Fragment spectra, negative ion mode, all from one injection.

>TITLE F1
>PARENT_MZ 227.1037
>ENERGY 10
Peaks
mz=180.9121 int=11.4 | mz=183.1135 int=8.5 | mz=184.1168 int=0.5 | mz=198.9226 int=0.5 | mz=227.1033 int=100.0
Best ion formula, uncertain: C10H15N2O4-.

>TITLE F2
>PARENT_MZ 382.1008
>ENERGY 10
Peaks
mz=96.9592 int=1.4 | mz=154.0614 int=2.0 (C6H8N3O2-) | mz=206.0677 int=2.2 (C8H8N5O2-) | mz=382.0998 int=100.0 (precursor)
Best ion formula, uncertain: C14H16N5O8-. Confidence 0.64.

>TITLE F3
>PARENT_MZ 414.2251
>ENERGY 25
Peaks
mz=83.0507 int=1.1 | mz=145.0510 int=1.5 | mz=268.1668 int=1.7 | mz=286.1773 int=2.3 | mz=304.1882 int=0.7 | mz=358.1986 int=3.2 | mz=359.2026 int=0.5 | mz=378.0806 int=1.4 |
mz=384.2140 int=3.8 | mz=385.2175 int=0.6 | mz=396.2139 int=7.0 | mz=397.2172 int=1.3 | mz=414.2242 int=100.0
Losses from the precursor: H2O to 396.2139, CH2O to 384.2140, C6H10O4 to 268.1668. Tentative formulas, best first: C19H32N3O7- (score 0.71, explains 76%); C17H37NO8P- (score 0.16, explains 76%). The first would be C19H33N3O7 as [M-H]-. Under C19H32N3O7-: assigned ions: 396.2139 C19H30N3O6-, 384.2140 C18H30N3O6-, 358.1986 C16H28N3O6-, 304.1882 C13H26N3O5-, 286.1773 C13H24N3O4-, 268.1668 C13H22N3O3-, 145.0510 C6H9O4-, 83.0507 C5H7O-. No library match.

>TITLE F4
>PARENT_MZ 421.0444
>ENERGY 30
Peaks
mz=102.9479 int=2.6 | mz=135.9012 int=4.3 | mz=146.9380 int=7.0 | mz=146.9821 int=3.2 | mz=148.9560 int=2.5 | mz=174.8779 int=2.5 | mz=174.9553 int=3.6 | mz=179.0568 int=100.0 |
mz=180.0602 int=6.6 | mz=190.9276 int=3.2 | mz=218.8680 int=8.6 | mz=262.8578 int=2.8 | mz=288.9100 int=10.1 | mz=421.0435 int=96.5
Reads as inorganic or metal-containing ion. Confidence 0.65.

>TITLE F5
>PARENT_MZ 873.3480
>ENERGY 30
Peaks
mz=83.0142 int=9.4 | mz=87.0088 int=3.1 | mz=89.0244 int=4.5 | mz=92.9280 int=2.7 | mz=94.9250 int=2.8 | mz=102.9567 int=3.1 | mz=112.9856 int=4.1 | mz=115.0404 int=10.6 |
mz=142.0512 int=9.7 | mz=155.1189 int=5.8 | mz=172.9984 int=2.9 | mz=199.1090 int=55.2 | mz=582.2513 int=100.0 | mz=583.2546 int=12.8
Fragments with one fitting formula: 155.1189 C8H15N2O-, 142.0512 C6H8NO3-, 115.0404 C5H7O3-, 83.0142 C4H3O2-. No confident formula. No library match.

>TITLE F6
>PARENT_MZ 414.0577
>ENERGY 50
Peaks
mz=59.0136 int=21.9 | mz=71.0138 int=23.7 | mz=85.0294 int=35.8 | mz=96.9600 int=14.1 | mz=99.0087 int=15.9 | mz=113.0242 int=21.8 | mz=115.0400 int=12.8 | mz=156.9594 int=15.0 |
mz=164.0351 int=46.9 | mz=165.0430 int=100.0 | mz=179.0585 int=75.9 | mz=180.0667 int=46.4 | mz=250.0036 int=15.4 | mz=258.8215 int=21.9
Fragments with one fitting formula: 115.0400 C5H7O3-, 113.0242 C5H5O3-, 99.0087 C4H3O3-, 85.0294 C4H5O2-, 71.0138 C3H3O2-, 59.0136 C2H3O2-. Commonly read as 113.0242 (hexuronic acid or hexose fragment), though other structures fit. Tentative formulas, best first: C16H14F2N3O6S- (score 0.32, explains 85%). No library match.

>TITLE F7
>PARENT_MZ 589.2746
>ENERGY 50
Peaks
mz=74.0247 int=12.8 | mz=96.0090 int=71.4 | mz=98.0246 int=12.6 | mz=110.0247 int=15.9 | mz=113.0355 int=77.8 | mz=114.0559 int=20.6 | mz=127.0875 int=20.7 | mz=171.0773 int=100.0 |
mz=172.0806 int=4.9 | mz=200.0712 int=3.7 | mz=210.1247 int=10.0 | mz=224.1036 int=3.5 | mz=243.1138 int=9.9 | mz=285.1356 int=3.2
Fragments with one fitting formula: 171.0773 C7H11N2O3-, 127.0875 C6H11N2O-, 114.0559 C5H8NO2-, 113.0355 C4H5N2O2-, 110.0247 C5H4NO2-, 98.0246 C4H4NO2-, 96.0090 C4H2NO2-, 74.0247 C2H4NO2-. No confident formula. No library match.

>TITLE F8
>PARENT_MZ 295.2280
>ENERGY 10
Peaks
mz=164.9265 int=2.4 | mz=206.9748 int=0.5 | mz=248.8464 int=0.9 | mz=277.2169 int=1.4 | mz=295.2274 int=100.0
C18H31O3-; most likely C18H32O3 as [M-H]-. No structure assigned.

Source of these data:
Source given for the study: Homo sapiens
Project: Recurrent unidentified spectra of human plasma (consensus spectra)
